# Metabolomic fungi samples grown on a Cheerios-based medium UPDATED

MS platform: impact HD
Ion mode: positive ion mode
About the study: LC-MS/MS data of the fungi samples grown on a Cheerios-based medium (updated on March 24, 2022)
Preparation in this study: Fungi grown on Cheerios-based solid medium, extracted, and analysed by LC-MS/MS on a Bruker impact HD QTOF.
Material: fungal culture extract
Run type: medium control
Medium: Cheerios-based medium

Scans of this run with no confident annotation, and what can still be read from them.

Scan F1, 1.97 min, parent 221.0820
[[84.9609,6] | [121.1021,6] <C9H13+ (loss of C3O4)> | [132.0594,6] | [135.0793,5] | [147.0788,5] | [149.0597,5] <C9H9O2+ (loss of C3H4O2)> | [150.0507,6] | [159.1152,5] | [161.0579,6] | [177.0580,9] | [178.0622,38] <C10H10O3+•> | [188.0451,7] | [205.0463,13] | [206.0585,100] <C11H10O4+•> | [207.0596,9] | [221.0817,73] <precursor>]
Result: Likely formula C12H12O4 ([M+H]+, ion C12H13O4+). This scan alone may not settle the call.
Ranked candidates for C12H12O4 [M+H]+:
  Eugenitin, COc1cc2oc(C)cc(=O)c2c(O)c1C, p=28%
  7-hydroxy-5-methoxy-2,3-dimethylchromone, COc1cc(O)cc2oc(C)c(C)c(=O)c12, p=5%
  Isoeugenitin, COc1cc(O)c2c(=O)cc(C)oc2c1C, p=4%
  COc1cc(OC)c2c(=O)cc(C)oc2c1, p=3%
  other, p=60%

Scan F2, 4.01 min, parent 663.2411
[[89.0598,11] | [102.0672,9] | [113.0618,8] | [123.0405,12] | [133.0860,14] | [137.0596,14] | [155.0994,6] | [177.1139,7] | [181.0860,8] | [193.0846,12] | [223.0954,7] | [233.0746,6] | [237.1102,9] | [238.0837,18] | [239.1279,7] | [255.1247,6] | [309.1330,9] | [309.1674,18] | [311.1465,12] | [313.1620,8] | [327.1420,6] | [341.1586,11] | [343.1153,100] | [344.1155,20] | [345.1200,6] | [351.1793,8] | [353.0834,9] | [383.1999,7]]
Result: Fragments with one fitting formula: 89.0598 C4H9O2+.

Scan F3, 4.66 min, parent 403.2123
[[83.0505,30] <C5H7O+> | [91.0544,6] <C7H7+> | [105.0715,14] <C8H9+> | [107.0859,5] <C8H11+> | [109.0650,10] <C7H9O+> | [111.0808,5] <C7H11O+> | [119.0863,7] <C9H11+> | [121.1015,10] <C9H13+> | [123.0806,11] <C8H11O+> | [133.1030,21] | [137.0598,8] | [139.0399,100] <C7H7O3+> | [139.0748,8] <C8H11O2+> | [140.0431,6] | [141.0565,17] | [149.0979,9] | [151.1101,5] | [157.0998,5] | [161.1324,8] <C12H17+> | [163.0768,8] <C10H11O2+> | [165.0550,12] <C9H9O3+> | [167.0712,20] <C9H11O3+> | [170.1091,5] | [173.0945,5] | [179.1092,8] | [183.0659,44] <C9H11O4+> | [185.1348,6] | [197.0779,6]]
Result: Likely formula C23H30O6 ([M+H]+, ion C23H31O6+).
Ranked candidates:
  COc1cc(=O)oc(C2(C)OC2C(C)=CC(C)=CC2(C)OC(C)C3(C)OC23)c1C as [M+H]+, p=18%
  COc1cc(=O)oc(C(C)=CC(C)(O)C(O)C(C)=CC2(C)OC(C)C3(C)OC23)c1C as [M+H-H2O]+, p=5%
  COc1cc(=O)oc(C(C)(O)C(O)C(C)=CC(C)=CC2(C)OC(C)C3(C)OC23)c1C as [M+H-H2O]+, p=5%
  other, p=72%

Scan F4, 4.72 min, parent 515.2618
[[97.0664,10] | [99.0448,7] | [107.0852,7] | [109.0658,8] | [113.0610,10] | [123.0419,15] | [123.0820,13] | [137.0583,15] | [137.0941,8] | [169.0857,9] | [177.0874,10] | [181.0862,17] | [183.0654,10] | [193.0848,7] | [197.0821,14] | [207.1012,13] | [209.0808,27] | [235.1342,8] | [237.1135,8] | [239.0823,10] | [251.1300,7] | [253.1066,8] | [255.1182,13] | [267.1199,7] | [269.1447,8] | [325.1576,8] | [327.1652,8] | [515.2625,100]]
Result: Fragments with one fitting formula: 123.0820 C8H11O+, 113.0610 C6H9O2+, 109.0658 C7H9O+.

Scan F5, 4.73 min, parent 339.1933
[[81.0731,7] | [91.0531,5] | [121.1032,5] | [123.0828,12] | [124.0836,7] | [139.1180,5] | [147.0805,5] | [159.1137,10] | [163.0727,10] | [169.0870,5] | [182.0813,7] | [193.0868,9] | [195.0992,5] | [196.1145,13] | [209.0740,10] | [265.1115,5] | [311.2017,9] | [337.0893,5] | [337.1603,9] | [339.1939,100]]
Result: The ion is C20H28NaO3+. This scan alone may not settle the call.

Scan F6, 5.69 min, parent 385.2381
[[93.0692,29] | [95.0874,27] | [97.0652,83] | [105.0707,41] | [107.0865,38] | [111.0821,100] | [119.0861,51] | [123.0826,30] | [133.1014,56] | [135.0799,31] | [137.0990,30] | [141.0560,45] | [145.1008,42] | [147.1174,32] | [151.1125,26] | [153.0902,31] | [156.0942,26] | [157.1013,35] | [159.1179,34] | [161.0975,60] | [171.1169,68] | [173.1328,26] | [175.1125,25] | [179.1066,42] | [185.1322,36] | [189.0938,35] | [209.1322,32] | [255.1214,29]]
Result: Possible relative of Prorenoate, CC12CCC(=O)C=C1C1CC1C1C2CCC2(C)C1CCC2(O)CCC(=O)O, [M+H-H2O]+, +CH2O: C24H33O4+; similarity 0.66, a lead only. Candidate ion formulas, none certain: C24H33O4+ (87% of fragment height). Under C24H33O4+: assigned ions: 209.1322 C16H17+, 185.1322 C14H17+, 179.1066 C11H15O2+, 175.1125 C12H15O+, 173.1328 C13H17+, 171.1169 C13H15+, 161.0975 C11H13O+, 159.1179 C12H15+, 157.1013 C12H13+, 151.1125 C10H15O+, 147.1174 C11H15+, 145.1008 C11H13+, 141.0560 C7H9O3+, 135.0799 C9H11O+, 133.1014 C10H13+, 119.0861 C9H11+, 111.0821 C7H11O+, 107.0865 C8H11+, 105.0707 C8H9+, 97.0652 C6H9O+, 93.0692 C7H9+.

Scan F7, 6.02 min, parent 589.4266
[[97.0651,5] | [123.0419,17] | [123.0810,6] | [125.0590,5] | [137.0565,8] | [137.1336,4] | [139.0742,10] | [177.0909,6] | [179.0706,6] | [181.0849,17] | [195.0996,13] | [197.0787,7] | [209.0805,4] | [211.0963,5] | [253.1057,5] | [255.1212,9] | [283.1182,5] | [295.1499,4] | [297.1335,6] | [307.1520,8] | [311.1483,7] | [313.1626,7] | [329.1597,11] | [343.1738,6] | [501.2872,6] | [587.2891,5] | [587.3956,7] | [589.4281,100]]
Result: Fragments with one fitting formula: 137.1336 C10H17+.

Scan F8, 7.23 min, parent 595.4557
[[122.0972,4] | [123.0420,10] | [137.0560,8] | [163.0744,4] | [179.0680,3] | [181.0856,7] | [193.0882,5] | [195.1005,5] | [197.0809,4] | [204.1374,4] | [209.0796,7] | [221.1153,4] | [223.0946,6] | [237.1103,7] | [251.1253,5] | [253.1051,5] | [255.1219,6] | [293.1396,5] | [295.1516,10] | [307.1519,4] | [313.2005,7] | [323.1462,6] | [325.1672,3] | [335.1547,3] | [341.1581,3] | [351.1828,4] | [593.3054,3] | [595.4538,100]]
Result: Fragments with one fitting formula: 122.0972 C8H12N+.
